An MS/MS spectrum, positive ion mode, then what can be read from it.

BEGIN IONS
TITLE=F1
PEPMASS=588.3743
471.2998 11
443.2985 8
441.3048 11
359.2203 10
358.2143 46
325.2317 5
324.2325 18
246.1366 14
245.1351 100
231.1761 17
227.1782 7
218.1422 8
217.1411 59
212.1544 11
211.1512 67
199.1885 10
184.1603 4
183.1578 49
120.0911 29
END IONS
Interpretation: [M+H]+ of C31H49N5O6; a weak lead is CCC(C)C(NC(=O)C1CCCN1C(=O)C(N)Cc1ccccc1)C(=O)NC(CC(C)C)C(=O)NC(C(=O)O)C(C)C or something close to it. Class: Polypeptides. This scan alone may not settle the call. Retention time: 4.0 min.
Ranked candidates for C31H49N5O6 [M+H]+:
- CCC(C)C(NC(=O)C(NC(=O)C1CCCN1C(=O)C(N)Cc1ccccc1)C(C)CC)C(=O)NC(C(=O)O)C(C)C: 12%
- CCC(C)C(NC(=O)C1CCCN1C(=O)C(N)Cc1ccccc1)C(=O)NC(CC(C)C)C(=O)NC(C(=O)O)C(C)C: 3%
- something else: 85%
Assigned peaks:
- 471.2998 C26H39N4O4+
- 245.1351 C19H17+
- 231.1761 C16H23O+
- 211.1512 C16H19+

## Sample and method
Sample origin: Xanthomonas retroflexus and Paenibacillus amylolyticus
Acquired on: microTOF LC
Preparation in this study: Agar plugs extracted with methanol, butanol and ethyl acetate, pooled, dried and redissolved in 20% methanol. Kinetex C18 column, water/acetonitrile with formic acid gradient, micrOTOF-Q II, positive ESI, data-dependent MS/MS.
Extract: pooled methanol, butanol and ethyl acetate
Medium: 50% tryptic soy agar
Treatment: co-culture interaction zone
Time: 48 h
Data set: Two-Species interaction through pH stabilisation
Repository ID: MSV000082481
